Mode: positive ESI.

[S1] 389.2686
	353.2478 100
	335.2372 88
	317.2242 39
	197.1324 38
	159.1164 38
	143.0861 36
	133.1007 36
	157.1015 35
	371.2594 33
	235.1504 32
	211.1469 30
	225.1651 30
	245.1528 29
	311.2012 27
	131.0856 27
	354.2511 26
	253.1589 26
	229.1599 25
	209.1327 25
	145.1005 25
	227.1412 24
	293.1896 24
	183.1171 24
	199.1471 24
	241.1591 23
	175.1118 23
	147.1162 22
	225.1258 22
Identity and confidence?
[M+H-H2O]+ of C24H38O5, probably 7-Ketodeoxycholic acid, CC(CCC(=O)O)C1CCC2C3C(=O)CC4CC(O)CCC4(C)C3CC(O)C12C. Class: Steroids and steroid derivatives. Estimated probability 0.73. Eluted at 5.0 min.
Candidates, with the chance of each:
7-Ketodeoxycholic acid, CC(CCC(=O)O)C1CCC2C3C(=O)CC4CC(O)CCC4(C)C3CC(O)C12C as [M+H-H2O]+ (0.73)
9(11),(5beta)-Cholenic acid-3alpha-ol-12-one, CC(CCC(=O)O)C1CCC2C3CCC4CC(O)CCC4(C)C3=CC(=O)C12C as [M+H]+ (0.04)
something else (0.23)
Fragment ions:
131.0856 C10H11+
133.1007 C10H13+
143.0861 C11H11+
145.1005 C11H13+
147.1162 C11H15+
157.1015 C12H13+
159.1164 C12H15+
175.1118 C12H15O+
183.1171 C14H15+
197.1324 C15H17+
199.1471 C15H19+
209.1327 C16H17+
241.1591 C17H21O+
245.1528 C16H21O2+
293.1896 C21H25O+ (loss of C3H12O3)
311.2012 C21H27O2+ (loss of C3H10O2)
335.2372 C24H31O+ (loss of 3 H2O)
353.2478 C24H33O2+ (loss of 2 H2O)
371.2594 C24H35O3+ (loss of H2O)

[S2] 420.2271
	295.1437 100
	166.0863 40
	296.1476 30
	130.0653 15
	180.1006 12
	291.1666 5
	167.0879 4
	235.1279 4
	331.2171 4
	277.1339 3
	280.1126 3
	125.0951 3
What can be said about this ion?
Ion formula probably C25H30N3O3+. Estimated probability 0.61. Eluted at 5.1 min.
Fragment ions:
130.0653 C9H8N+
166.0863 C9H12NO2+
295.1437 C18H19N2O2+

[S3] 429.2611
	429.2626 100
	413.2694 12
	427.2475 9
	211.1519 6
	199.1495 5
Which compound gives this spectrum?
Ion formula probably C24H38NaO5+. This scan alone may not settle the call. Eluted at 5.5 min.

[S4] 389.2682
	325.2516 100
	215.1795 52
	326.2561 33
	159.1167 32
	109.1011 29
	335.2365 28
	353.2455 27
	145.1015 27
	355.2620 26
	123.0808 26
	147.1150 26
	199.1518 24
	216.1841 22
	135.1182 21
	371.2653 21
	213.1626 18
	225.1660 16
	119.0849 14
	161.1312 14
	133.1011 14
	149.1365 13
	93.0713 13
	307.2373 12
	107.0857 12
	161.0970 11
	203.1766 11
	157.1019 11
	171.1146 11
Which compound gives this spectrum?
[M+H]+ of C24H36O4; a weak lead is 3,12-Diketocholanic acid, CC(CCC(=O)O)C1CCC2C3CCC4CC(=O)CCC4(C)C3CC(=O)C12C or something close to it. Class: Steroids and steroid derivatives. Estimated probability 0.51. Eluted at 5.7 min.
Candidates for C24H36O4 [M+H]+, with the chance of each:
3,12-Diketocholanic acid, CC(CCC(=O)O)C1CCC2C3CCC4CC(=O)CCC4(C)C3CC(=O)C12C (0.40)
7,12-Dioxo-5beta-cholan-24-oic acid, CC(CCC(=O)O)C1CCC2C3C(=O)CC4CCCCC4(C)C3CC(=O)C12C (0.04)
something else (0.56)
Fragment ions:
107.0857 C8H11+
109.1011 C8H13+
119.0849 C9H11+
123.0808 C8H11O+
133.1011 C10H13+
145.1015 C11H13+
157.1019 C12H13+
159.1167 C12H15+
215.1795 C16H23+
325.2516 C23H33O+ (loss of CH2O2 + H2O)
335.2365 C24H31O+ (loss of 3 H2O)

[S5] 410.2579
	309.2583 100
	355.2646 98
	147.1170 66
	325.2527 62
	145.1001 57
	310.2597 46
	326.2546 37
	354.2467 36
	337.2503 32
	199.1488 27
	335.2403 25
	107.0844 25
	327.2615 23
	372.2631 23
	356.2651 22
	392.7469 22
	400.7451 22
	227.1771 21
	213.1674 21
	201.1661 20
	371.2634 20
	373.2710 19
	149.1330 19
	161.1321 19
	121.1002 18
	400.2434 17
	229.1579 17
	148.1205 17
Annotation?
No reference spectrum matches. No confident formula. Low-mass fragments fit 161.1321 C12H17+, 149.1330 C11H17+, 147.1170 C11H15+. Eluted at 5.8 min.

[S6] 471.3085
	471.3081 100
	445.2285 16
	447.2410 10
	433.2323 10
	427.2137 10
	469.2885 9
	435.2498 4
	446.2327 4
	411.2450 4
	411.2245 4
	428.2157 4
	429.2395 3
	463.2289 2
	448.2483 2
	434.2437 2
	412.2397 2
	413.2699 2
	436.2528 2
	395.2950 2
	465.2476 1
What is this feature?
Ion formula probably C27H44NaO5+. Another ion of the same compound would help confirm this. Eluted at 5.9 min.

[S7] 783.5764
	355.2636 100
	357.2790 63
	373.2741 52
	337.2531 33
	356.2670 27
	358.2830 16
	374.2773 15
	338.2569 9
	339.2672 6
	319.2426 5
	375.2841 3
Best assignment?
[M+H]+ of C48H78O8; a weak lead is CC(CCC(=O)O)C1CCC2C3C(O)CC4CC(OC(=O)CCC(C)C5CCC6C7C(O)CC8CC(O)CCC8(C)C7CC(O)C56C)CCC4(C)C3CCC12C or something close to it. Estimated probability 0.51. Eluted at 6.1 min.
Candidates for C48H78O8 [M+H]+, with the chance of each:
CC(CCC(=O)O)C1CCC2C3C(O)CC4CC(OC(=O)CCC(C)C5CCC6C7C(O)CC8CC(O)CCC8(C)C7CC(O)C56C)CCC4(C)C3CCC12C (0.38)
CC(CCC(=O)OC1CCC2(C)C(C1)CC(O)C1C2CC(O)C2(C)C(C(C)CCC(=O)O)CCC12)C1CCC2C3CCC4CC(O)CCC4(C)C3CC(O)C12C (0.10)
CC(CCC(=O)OC1CCC2(C)C(C1)CC(O)C1C2CC(O)C2(C)C(C(C)CCC(=O)O)CCC12)C1CCC2C3C(O)CC4CC(O)CCC4(C)C3CCC12C (0.07)
something else (0.45)
Fragment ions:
319.2426 C24H31+
337.2531 C24H33O+
339.2672 C24H35O+
355.2636 C24H35O2+
357.2790 C24H37O2+
373.2741 C24H37O3+

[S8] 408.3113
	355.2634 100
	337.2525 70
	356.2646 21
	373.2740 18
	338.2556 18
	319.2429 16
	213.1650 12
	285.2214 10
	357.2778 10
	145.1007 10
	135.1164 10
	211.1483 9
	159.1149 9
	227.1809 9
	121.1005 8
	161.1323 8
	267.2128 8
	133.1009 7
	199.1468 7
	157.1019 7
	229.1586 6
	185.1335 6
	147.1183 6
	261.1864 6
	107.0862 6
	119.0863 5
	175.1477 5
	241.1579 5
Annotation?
[M+NH4]+ of C24H38O4; a weak lead is 7alpha-hydroxy-3-oxo-5beta-cholan-24-oate, CC(CCC(=O)O)C1CCC2C3C(O)CC4CC(=O)CCC4(C)C3CCC12C or something close to it. Class: Steroids and steroid derivatives. Estimated probability 0.67. Eluted at 6.1 min.
Candidates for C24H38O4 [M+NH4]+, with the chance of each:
7alpha-hydroxy-3-oxo-5beta-cholan-24-oate, CC(CCC(=O)O)C1CCC2C3C(O)CC4CC(=O)CCC4(C)C3CCC12C (0.41)
12alpha-hydroxy-3-oxo-5beta-cholan-24-oate, CC(CCC(=O)O)C1CCC2C3CCC4CC(=O)CCC4(C)C3CC(O)C12C (0.24)
3beta-Hydroxy-11-oxo-5beta-cholan-24-oic Acid, CC(CCC(=O)O)C1CCC2C3CCC4CC(O)CCC4(C)C3C(=O)CC12C (0.06)
CC(CCC(=O)O)C1CCC2C3CC(=O)C4CC(O)CCC4(C)C3CCC12C (0.05)
something else (0.24)
Fragment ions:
107.0862 C8H11+
119.0863 C9H11+
121.1005 C9H13+
133.1009 C10H13+
135.1164 C10H15+
145.1007 C11H13+
157.1019 C12H13+
161.1323 C12H17+
175.1477 C13H19+
211.1483 C16H19+
319.2429 C24H31+ (loss of H11NO4)
337.2525 C24H33O+ (loss of H9NO3)
355.2634 C24H35O2+ (loss of 2 H2O + NH3)
373.2740 C24H37O3+ (loss of H2O + NH3)

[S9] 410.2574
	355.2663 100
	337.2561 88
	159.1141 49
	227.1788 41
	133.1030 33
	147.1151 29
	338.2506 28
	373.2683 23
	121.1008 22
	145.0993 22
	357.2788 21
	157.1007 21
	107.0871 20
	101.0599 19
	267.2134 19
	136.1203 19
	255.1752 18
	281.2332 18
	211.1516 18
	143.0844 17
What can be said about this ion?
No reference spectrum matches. No confident formula. Low-mass fragments fit 157.1007 C12H13+, 121.1008 C9H13+, 101.0599 C5H9O2+. Eluted at 6.1 min.

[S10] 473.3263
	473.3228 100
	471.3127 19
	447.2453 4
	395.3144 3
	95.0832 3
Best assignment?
Ion formula probably C27H46NaO5+. This scan alone may not settle the call. Eluted at 6.2 min.

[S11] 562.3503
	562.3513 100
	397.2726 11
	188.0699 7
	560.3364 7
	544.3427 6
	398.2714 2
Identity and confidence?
Likely Phe-DCA, CC(CCC(=O)NC(Cc1ccccc1)C(=O)O)C1CCC2C3CCC4CC(O)CCC4(C)C3CC(O)C12C or a close isomer (C33H49NO5, [M+Na]+). Class: Steroids and steroid derivatives. Estimated probability 0.87. Eluted at 6.4 min.
Candidates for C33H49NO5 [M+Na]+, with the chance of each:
Phe-DCA, CC(CCC(=O)NC(Cc1ccccc1)C(=O)O)C1CCC2C3CCC4CC(O)CCC4(C)C3CC(O)C12C (0.14)
CC(CCC(=O)NC(Cc1ccccc1)C(=O)O)C1CCC2C3C(O)CC4CCCCC4(C)C3CC(O)C12C (in silico) (0.03)
something else (0.83)
Fragment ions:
188.0699 C11H10NO2+
562.3513 C33H49NNaO5+ (precursor)

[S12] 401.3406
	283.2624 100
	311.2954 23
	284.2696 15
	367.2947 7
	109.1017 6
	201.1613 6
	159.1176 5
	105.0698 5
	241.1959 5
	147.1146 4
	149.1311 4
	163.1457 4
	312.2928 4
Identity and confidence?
Ion formula probably C27H45O2+. Estimated probability 0.83. Eluted at 6.8 min.
Candidates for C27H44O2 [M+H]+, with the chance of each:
alfacalcidol, C=C1C(=CC=C2CCCC3(C)C2CCC3C(C)CCCC(C)C)CC(O)CC1O (0.11)
CC(=O)OC1CCC2(C)C(=CCC3C2CCC2(C)C(C(C)CC(C)C)CCC32)C1 (0.05)
something else (0.84)
Fragment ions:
105.0698 C8H9+
109.1017 C8H13+
159.1176 C12H15+
241.1959 C18H25+
283.2624 C18H35O2+
311.2954 C20H39O2+ (loss of C7H6)

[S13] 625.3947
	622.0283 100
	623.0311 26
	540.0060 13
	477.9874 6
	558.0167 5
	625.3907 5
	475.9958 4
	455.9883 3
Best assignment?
Ion formula probably C34H57O10+. The call may need more than this one scan. Much of the strong signal is not assigned to this ion. Eluted at 6.8 min.

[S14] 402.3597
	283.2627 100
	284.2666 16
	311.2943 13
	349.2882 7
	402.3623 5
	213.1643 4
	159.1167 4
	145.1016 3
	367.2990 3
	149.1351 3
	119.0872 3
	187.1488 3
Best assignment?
[M]+ of C23H48NO4; a weak lead is 2-hexadecanoyloxyethyl-bis(2-hydroxyethyl)-methylazanium, CCCCCCCCCCCCCCCC(=O)OCC[N+](C)(CCO)CCO or something close to it. Estimated probability 0.67. Eluted at 6.8 min.
Candidates, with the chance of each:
2-hexadecanoyloxyethyl-bis(2-hydroxyethyl)-methylazanium, CCCCCCCCCCCCCCCC(=O)OCC[N+](C)(CCO)CCO as [M]+ (0.67)
2-[2-[2-(methylamino)ethoxy]ethoxy]ethyl hexadecanoate, CCCCCCCCCCCCCCCC(=O)OCCOCCOCCNC as [M+H]+ (0.05)
something else (0.28)
Fragment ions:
283.2627 C18H35O2+
311.2943 C20H39O2+ (loss of C3H9NO2)
402.3623 C23H48NO4+ (precursor)

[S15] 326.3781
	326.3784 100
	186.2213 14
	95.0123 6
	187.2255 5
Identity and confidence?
[M]+ of C22H48N; a weak lead is Didecyl-dimethylammonium, CCCCCCCCCC[N+](C)(C)CCCCCCCCCC or something close to it. Class: Organonitrogen compounds. Estimated probability 0.68. Eluted at 7.4 min.
Candidates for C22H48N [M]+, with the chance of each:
Didecyl-dimethylammonium, CCCCCCCCCC[N+](C)(C)CCCCCCCCCC (0.68)
something else (0.32)
Fragment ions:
186.2213 C12H28N+
326.3784 C22H48N+ (precursor)

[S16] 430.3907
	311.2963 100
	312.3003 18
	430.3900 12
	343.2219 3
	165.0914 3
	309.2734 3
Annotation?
The ion is C25H52NO4+. This scan alone may not settle the call. Eluted at 7.4 min.

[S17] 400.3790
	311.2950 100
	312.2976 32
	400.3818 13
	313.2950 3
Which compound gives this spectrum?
[M]+ of C24H50NO3; a weak lead is 2-hydroxyethyl-dimethyl-(2-octadecanoyloxyethyl)azanium, CCCCCCCCCCCCCCCCCC(=O)OCC[N+](C)(C)CCO or something close to it. Estimated probability 0.59. Eluted at 7.6 min.
Candidates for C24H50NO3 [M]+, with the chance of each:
2-hydroxyethyl-dimethyl-(2-octadecanoyloxyethyl)azanium, CCCCCCCCCCCCCCCCCC(=O)OCC[N+](C)(C)CCO (0.59)
something else (0.41)
Fragment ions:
311.2950 C20H39O2+ (loss of C4H11NO)
400.3818 C24H50NO3+ (precursor)

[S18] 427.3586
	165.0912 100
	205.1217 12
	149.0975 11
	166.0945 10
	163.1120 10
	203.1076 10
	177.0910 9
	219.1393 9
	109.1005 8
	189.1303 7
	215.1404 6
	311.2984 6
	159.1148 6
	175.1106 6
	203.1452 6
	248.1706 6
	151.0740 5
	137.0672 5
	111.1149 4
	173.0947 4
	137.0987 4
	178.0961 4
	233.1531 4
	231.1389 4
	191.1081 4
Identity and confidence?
Ion formula probably C29H47O2+. Class: Prenol lipids. This scan alone may not settle the call. Estimated probability 0.76. Eluted at 8.3 min.
Candidates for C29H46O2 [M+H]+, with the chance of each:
CC(C)=CCCC(C)=CCCC(C)CCCC1(C)CCc2c(C)c(O)c(C)c(C)c2O1 (0.30)
CC(C)=CCCC(C)=CCCC(C)=CCCC(C)CCc1c(C)c(O)c(C)c(C)c1O (0.05)
something else (0.65)
Fragment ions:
109.1005 C8H13+
163.1120 C11H15O+
165.0912 C10H13O2+
177.0910 C11H13O2+
205.1217 C13H17O2+
231.1389 C15H19O2+
233.1531 C15H21O2+

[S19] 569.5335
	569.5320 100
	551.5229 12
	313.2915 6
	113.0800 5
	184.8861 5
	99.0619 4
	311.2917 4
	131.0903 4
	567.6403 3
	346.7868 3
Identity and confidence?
Reads as inorganic or metal-containing ion. This scan alone may not settle the call. Estimated probability 0.78. Eluted at 8.4 min.

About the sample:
Species: Acinonyx jubatus
Acquired on: maXis
Sample: extract: 50% methanol; material: feces; treatment: diet transition phase 2; method: C18 UHPLC, maXis Q-TOF, positive mode
Study: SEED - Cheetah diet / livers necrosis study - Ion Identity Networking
